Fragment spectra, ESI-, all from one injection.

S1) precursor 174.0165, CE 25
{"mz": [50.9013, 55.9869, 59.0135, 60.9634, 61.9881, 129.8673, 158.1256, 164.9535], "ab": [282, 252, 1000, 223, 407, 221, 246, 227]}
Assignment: Formula candidates: C4H4N3O5- (score 0.41, explains 36%). Observed at 296 s.

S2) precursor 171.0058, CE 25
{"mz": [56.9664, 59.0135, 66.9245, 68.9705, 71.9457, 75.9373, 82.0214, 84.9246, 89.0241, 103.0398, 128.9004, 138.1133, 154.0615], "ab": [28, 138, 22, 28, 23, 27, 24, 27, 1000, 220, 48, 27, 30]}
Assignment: No annotation. Observed at 297 s.

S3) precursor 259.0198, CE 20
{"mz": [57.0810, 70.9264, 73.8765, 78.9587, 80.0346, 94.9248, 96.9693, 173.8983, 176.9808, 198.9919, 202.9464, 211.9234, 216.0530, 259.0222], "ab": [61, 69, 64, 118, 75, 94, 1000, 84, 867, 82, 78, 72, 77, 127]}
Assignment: Likely inorganic or metal-containing ion. Observed at 301 s.

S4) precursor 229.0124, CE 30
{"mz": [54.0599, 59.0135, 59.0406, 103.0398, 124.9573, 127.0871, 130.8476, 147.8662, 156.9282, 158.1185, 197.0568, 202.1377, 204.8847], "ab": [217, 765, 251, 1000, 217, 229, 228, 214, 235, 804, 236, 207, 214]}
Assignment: Ion formula probably C5H10O8P-. This scan alone may not settle the call. Some main peaks are unassigned, so the spectrum may be mixed. Observed at 295 s.

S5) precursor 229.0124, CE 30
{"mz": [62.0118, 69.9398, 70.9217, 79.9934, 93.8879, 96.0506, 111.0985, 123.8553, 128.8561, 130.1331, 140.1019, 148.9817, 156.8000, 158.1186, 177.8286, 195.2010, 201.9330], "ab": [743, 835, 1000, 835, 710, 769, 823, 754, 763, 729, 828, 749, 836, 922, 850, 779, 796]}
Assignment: Ion formula probably C5H10O8P-. This scan alone may not settle the call. Some main peaks are unassigned, so the spectrum may be mixed. Observed at 301 s.

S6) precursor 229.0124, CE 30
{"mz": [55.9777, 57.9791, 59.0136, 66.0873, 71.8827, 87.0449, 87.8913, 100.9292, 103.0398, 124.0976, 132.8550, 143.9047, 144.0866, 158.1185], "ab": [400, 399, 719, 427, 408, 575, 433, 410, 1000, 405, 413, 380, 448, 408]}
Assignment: Ion formula probably C5H10O8P-. This scan alone may not settle the call. Some main peaks are unassigned, so the spectrum may be mixed. Observed at 299 s.

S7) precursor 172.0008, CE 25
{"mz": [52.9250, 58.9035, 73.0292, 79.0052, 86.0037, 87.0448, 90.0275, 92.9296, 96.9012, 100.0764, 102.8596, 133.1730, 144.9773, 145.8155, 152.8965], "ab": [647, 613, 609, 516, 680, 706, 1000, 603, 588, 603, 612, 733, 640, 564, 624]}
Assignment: Likely inorganic or metal-containing ion. This scan alone may not settle the call. Observed at 296 s.

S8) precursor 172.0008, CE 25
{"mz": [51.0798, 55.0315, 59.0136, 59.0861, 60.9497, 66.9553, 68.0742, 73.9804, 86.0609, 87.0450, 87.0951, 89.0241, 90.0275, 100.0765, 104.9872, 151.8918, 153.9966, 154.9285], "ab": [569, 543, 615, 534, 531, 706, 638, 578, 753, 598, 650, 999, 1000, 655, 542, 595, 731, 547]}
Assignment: Likely inorganic or metal-containing ion. This scan alone may not settle the call. Observed at 294 s.

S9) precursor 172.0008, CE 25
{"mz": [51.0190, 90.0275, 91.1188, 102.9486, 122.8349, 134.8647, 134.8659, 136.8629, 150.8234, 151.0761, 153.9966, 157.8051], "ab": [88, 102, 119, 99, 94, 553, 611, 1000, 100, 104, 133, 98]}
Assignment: Likely inorganic or metal-containing ion. This scan alone may not settle the call. Observed at 298 s.

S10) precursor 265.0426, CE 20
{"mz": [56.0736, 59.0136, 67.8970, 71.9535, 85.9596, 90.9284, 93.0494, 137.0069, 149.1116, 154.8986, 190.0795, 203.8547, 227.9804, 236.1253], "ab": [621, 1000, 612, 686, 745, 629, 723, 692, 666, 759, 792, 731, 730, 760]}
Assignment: Likely inorganic or metal-containing ion. This scan alone may not settle the call. Observed at 304 s.

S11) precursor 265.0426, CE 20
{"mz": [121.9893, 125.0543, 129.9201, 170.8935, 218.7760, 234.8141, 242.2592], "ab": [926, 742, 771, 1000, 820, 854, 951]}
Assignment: Likely inorganic or metal-containing ion. This scan alone may not settle the call. Observed at 299 s.

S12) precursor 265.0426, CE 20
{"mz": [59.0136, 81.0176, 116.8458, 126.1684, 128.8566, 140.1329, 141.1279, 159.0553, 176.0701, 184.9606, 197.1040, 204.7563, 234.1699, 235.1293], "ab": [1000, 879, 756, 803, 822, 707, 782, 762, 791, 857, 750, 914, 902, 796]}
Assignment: Likely inorganic or metal-containing ion. This scan alone may not settle the call. Observed at 295 s.

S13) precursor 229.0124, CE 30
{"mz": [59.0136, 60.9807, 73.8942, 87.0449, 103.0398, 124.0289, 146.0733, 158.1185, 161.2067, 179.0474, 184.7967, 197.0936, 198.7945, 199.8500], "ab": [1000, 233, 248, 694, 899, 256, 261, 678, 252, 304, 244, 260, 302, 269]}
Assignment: Ion formula probably C5H10O8P-. This scan alone may not settle the call. Some main peaks are unassigned, so the spectrum may be mixed. Observed at 297 s.

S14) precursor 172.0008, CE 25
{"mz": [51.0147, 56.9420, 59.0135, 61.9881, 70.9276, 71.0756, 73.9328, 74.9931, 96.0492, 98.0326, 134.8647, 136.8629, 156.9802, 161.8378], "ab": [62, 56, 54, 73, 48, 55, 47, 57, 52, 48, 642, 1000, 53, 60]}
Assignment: Likely inorganic or metal-containing ion. Observed at 300 s.

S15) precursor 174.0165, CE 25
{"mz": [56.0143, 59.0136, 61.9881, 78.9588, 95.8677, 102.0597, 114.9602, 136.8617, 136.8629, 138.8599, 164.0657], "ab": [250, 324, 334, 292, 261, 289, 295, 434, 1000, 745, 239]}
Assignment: Likely inorganic or metal-containing ion. Observed at 300 s.

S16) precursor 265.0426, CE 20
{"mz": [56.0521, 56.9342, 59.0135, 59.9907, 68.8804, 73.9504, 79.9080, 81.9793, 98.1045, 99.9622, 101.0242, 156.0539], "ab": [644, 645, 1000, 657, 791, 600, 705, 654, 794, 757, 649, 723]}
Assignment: Likely inorganic or metal-containing ion. This scan alone may not settle the call. Observed at 297 s.

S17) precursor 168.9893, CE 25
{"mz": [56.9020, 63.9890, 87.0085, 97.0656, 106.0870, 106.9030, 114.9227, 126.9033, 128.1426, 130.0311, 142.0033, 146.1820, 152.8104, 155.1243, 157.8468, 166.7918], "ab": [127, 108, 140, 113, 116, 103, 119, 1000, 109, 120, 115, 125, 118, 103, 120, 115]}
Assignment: No annotation. Observed at 300 s.

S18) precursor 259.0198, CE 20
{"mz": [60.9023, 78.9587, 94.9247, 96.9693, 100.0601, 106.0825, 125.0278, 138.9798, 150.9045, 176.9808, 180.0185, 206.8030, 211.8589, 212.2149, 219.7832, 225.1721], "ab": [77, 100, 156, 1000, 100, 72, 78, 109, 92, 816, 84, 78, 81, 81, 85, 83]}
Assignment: Likely inorganic or metal-containing ion. Observed at 299 s.

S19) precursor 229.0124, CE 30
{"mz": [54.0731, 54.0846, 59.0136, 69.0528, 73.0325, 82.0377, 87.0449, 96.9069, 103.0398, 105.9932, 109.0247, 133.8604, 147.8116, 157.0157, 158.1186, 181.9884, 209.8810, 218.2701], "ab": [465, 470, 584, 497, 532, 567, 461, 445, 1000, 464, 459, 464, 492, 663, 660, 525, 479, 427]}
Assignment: Ion formula probably C5H10O8P-. This scan alone may not settle the call. Some main peaks are unassigned, so the spectrum may be mixed. Observed at 303 s.

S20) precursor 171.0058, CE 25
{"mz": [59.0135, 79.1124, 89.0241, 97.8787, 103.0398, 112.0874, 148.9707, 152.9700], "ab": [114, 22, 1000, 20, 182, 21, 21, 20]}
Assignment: Unknown. Observed at 293 s.

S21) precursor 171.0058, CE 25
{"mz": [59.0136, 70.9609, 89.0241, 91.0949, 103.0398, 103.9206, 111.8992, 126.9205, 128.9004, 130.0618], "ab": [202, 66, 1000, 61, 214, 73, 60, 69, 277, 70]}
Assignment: No annotation. Observed at 302 s.

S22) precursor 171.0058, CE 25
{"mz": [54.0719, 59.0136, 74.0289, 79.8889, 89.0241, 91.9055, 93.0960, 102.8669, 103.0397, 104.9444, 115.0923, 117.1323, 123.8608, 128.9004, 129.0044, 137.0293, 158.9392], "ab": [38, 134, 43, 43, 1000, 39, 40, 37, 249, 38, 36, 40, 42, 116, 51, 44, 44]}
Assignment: Unknown. Observed at 300 s.

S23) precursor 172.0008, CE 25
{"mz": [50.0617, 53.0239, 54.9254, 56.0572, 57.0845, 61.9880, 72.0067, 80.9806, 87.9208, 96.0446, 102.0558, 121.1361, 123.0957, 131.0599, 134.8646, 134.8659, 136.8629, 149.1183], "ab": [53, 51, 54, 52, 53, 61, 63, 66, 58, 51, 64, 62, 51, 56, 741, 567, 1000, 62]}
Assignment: Likely inorganic or metal-containing ion. Observed at 302 s.

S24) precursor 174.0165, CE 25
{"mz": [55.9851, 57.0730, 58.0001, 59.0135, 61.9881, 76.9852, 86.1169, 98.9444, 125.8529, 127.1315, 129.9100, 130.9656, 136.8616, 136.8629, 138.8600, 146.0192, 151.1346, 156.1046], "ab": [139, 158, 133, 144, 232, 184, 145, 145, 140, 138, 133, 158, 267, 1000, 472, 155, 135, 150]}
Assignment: Not annotated. Observed at 302 s.

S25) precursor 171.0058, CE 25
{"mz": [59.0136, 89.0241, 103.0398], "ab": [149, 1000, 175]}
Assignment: No confident match or formula. Observed at 295 s.

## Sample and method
Source: Mus musculus
MS platform: Thermo Scientific Orbitrap Fusion
Study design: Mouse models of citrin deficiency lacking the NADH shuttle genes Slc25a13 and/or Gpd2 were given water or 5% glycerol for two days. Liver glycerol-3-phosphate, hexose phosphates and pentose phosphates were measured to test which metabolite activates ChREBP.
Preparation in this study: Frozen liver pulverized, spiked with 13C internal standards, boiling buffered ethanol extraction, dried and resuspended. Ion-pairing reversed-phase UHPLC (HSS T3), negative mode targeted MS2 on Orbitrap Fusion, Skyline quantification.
Genotype: Gpd2 knockout
Method: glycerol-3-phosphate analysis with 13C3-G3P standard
Material: liver
Treatment: 5% glycerol in drinking water
Time: 2 days
Study: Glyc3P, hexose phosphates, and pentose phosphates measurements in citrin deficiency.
